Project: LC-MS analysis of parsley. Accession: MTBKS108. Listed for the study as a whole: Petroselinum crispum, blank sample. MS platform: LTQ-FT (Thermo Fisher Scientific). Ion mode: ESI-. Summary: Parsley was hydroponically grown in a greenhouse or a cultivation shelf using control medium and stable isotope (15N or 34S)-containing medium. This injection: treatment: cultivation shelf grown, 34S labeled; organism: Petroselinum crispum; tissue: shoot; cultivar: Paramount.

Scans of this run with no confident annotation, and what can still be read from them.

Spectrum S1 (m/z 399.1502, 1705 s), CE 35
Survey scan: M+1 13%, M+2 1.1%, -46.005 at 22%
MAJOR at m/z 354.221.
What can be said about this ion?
Ion formula probably C15H27O12-. This ion alone may not settle the call. Much of the strong signal is not assigned to this ion.

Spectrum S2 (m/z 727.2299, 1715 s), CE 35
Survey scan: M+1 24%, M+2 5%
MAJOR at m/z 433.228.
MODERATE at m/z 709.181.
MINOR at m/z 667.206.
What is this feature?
Candidate ion formulas, none certain: C22H48O24P- (score 0.24, explains 82%).

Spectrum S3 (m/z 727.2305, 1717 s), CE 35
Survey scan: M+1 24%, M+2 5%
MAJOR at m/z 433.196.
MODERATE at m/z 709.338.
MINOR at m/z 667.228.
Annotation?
Candidate ion formulas, none certain: C23H44N4O20P- (score 0.30, explains 79%).

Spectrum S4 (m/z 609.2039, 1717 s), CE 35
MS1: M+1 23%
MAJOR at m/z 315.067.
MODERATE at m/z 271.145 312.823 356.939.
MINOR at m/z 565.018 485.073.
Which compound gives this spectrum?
Candidate ion formulas, none certain: C26H33N4O13- (score 0.12, explains 53%).

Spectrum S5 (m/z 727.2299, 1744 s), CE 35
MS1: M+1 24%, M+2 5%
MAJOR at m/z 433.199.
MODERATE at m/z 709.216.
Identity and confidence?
Candidate ion formulas, none certain: C31H37F2N4O14- (score 0.65, explains 100%); C23H44N4O20P- (score 0.34, explains 100%). Top candidate: [M-H]- of C31H38F2N4O14.

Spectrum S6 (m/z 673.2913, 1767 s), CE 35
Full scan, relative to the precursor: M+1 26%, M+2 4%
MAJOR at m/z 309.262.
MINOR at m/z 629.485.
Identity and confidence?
Candidate ion formulas, none certain: C33H45N4O9S- (score 0.12, explains 77%).

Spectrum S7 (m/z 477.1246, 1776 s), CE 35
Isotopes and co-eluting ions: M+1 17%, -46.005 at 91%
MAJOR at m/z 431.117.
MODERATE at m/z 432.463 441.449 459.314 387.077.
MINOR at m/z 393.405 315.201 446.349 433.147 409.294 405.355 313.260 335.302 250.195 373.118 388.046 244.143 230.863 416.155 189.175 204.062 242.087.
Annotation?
Ion formula probably C19H25O14-.

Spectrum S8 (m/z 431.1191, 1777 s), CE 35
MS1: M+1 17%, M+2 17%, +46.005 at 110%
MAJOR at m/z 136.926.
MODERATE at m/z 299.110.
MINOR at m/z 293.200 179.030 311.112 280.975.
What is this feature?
Ion formula probably C18H23O12-. This ion alone may not settle the call. Much of the strong signal is not assigned to this ion.

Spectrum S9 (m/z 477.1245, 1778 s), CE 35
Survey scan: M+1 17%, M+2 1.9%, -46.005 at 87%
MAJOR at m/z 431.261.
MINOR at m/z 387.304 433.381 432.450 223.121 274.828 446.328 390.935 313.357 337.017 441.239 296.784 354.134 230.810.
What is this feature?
Ion formula probably C19H25O14-. A better scan would help confirm this. Much of the strong signal is not assigned to this ion.

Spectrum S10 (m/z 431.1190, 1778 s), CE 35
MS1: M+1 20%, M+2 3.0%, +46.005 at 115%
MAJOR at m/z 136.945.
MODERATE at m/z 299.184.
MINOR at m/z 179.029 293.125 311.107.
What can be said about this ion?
Ion formula probably C18H23O12-. This ion alone may not settle the call. Much of the strong signal is not assigned to this ion.

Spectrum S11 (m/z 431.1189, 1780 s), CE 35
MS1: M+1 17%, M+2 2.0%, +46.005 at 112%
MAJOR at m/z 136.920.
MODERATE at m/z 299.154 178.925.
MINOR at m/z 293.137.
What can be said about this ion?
Ion formula probably C18H23O12-. This ion alone may not settle the call. Much of the strong signal is not assigned to this ion.

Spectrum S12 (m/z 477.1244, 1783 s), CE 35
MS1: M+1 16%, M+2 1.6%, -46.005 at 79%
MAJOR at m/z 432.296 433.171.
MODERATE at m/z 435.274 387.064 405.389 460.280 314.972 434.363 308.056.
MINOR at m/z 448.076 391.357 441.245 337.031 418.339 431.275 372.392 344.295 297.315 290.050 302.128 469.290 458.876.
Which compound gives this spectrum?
Ion formula probably C19H25O14-. A better scan would help confirm this. Much of the strong signal is not assigned to this ion.

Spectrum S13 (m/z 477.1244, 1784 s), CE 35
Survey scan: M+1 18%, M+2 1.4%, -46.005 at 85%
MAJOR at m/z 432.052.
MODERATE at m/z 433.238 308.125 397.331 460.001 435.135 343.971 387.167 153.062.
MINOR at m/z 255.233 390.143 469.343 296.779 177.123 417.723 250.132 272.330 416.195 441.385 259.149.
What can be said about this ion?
Ion formula probably C19H25O14-. A better scan would help confirm this.

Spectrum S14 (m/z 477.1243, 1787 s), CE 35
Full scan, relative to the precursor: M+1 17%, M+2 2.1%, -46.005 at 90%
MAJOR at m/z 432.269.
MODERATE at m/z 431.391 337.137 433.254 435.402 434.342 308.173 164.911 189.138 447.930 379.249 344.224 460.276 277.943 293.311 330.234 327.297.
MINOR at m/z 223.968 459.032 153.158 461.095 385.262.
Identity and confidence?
Ion formula probably C19H25O14-. A better scan would help confirm this. Much of the strong signal is not assigned to this ion.

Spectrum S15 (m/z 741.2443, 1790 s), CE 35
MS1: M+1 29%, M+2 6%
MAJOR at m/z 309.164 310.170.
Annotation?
Candidate ion formulas, none certain: C34H47O14P2- (score 0.55, explains 75%); C24H46N4O20P- (score 0.38, explains 75%). Top candidate: [M-H]- of C34H48O14P2.

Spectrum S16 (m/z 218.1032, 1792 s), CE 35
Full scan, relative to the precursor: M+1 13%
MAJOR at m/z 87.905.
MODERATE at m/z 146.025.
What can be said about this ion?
Ion formula probably C9H16NO5-. Much of the strong signal is not assigned to this ion.

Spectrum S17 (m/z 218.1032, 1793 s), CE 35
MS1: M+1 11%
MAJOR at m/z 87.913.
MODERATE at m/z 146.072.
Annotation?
Ion formula probably C9H16NO5-. Much of the strong signal is not assigned to this ion.

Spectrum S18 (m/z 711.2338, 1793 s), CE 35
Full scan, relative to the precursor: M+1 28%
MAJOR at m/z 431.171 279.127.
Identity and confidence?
Candidate ion formulas, none certain: C42H35N2O9- (score 0.24, explains 84%).

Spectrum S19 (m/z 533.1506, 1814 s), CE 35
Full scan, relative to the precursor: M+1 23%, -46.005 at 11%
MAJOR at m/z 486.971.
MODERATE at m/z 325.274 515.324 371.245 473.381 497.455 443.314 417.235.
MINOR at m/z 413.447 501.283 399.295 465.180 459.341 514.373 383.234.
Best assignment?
Ion formula probably C22H29O15-. Much of the strong signal is not assigned to this ion.

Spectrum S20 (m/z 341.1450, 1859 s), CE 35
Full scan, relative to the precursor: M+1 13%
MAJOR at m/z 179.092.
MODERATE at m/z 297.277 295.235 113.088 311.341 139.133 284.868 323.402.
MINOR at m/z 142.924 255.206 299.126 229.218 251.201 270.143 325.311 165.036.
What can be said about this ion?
Losses from the precursor: C6H10O5 to 179.092. Candidate ion formulas, none certain: C13H25O10- (score 0.18, explains 19%).

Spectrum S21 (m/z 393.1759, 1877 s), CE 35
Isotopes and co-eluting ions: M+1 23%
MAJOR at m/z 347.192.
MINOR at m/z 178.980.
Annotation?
Ion formula probably C17H29O10-. A better scan would help confirm this. Much of the strong signal is not assigned to this ion.

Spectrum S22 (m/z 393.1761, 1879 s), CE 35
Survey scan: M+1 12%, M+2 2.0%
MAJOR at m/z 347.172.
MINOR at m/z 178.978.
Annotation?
Ion formula probably C17H29O10-.
Peaks:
  347.172 C16H27O8- (CH2O2 lost)
